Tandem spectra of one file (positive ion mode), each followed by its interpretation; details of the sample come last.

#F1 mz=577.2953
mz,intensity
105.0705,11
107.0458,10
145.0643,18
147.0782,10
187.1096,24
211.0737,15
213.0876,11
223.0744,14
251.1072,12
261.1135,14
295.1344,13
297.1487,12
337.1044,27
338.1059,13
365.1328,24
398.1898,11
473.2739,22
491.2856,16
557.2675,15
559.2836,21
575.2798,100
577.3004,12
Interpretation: Ion formula probably C38H41O5+. Another ion of the same compound would help confirm this. tR 339 s.
Assigned peaks: 105.0705 = C8H9+; 145.0643 = C10H9O+; 147.0782 = C10H11O+; 187.1096 = C13H15O+; 211.0737 = C14H11O2+; 213.0876 = C14H13O2+; 223.0744 = C15H11O2+; 251.1072 = C17H15O2+; 261.1135 = C15H17O4+; 295.1344 = C19H19O3+; 297.1487 = C19H21O3+; 337.1044 = C20H17O5+; 365.1328 = C22H21O5+; 559.2836 = C38H39O4+ (loss of H2O)

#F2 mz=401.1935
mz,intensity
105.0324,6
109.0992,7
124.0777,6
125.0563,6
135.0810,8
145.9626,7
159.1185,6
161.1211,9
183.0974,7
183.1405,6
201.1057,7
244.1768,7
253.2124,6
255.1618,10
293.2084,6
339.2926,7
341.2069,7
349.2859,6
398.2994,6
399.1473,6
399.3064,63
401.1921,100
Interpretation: Ion formula probably C21H30NaO6+. tR 392 s.

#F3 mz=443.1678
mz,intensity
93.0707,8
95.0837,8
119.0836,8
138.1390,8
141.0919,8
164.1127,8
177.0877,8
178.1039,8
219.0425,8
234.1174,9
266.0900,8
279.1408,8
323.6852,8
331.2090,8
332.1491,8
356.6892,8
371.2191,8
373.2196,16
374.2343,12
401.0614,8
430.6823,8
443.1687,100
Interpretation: Ion formula probably C22H28NaO8+. tR 327 s.

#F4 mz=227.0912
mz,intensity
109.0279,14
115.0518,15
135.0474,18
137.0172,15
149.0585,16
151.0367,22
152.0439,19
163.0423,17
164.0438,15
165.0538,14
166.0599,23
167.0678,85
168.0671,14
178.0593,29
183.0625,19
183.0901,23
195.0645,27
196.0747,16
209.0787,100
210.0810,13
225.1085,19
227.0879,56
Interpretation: Ion formula probably C11H15O5+. tR 135 s.
Assigned peaks: 109.0279 = C6H5O2+; 115.0518 = C9H7+; 149.0585 = C9H9O2+ (loss of C2H6O3); 151.0367 = C8H7O3+ (loss of C3H8O2); 165.0538 = C9H9O3+ (loss of C2H6O2); 167.0678 = C9H11O3+ (loss of C2H4O2); 183.0625 = C9H11O4+ (loss of C2H4O); 195.0645 = C10H11O4+ (loss of CH4O); 209.0787 = C11H13O4+ (loss of H2O); 227.0879 = C11H15O5+ precursor

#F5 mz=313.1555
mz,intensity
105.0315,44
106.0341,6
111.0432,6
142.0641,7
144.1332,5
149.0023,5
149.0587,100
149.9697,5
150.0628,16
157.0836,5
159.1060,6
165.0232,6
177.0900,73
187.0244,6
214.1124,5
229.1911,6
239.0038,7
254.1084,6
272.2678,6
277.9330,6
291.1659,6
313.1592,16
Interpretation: Ion formula probably C18H21N2O3+. tR 75 s.
Assigned peaks: 105.0315 = C7H5O+; 111.0432 = C6H7O2+; 142.0641 = C10H8N+; 149.0587 = C9H9O2+; 157.0836 = C8H13O3+; 177.0900 = C11H13O2+

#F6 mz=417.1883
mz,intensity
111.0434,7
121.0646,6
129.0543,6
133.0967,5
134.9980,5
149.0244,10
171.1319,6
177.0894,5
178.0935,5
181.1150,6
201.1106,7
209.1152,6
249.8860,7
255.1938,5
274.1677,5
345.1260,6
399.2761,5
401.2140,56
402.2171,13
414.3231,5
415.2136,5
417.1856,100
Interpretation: Ion formula probably C21H30NaO7+. Another ion of the same compound would help confirm this. tR 586 s.

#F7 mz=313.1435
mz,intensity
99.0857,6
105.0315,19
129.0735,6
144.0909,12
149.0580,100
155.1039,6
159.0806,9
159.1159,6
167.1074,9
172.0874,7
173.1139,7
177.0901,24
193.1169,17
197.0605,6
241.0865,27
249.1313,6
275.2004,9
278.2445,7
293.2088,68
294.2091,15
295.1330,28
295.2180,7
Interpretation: Ion formula probably C19H21O4+. tR 338 s.
Assigned peaks: 105.0315 = C7H5O+; 149.0580 = C9H9O2+; 155.1039 = C9H15O2+; 159.0806 = C11H11O+; 159.1159 = C12H15+; 167.1074 = C10H15O2+; 177.0901 = C11H13O2+; 197.0605 = C13H9O2+; 241.0865 = C15H13O3+ (loss of C4H8O); 295.1330 = C19H19O3+ (loss of H2O)

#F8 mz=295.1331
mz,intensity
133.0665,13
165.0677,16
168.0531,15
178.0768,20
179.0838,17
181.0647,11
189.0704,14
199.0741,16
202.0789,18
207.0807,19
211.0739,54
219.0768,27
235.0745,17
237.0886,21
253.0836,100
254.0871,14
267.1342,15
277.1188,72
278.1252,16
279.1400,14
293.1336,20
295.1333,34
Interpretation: Ion formula probably C19H19O3+. tR 172 s.
Assigned peaks: 165.0677 = C13H9+; 179.0838 = C14H11+; 181.0647 = C13H9O+; 189.0704 = C15H9+; 199.0741 = C13H11O2+ (loss of C6H8O); 207.0807 = C15H11O+ (loss of C4H8O2); 211.0739 = C14H11O2+ (loss of C5H8O); 219.0768 = C16H11O+ (loss of C3H8O2); 235.0745 = C16H11O2+ (loss of C3H8O); 237.0886 = C16H13O2+ (loss of C3H6O); 253.0836 = C16H13O3+ (loss of C3H6); 267.1342 = C18H19O2+ (loss of CO); 277.1188 = C19H17O2+ (loss of H2O); 295.1333 = C19H19O3+ precursor

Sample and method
Species: Homo sapiens
Instrument: maXis
Study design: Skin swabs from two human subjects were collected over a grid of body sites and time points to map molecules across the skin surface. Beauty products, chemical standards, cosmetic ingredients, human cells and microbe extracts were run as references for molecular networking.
Material: skin swab
Data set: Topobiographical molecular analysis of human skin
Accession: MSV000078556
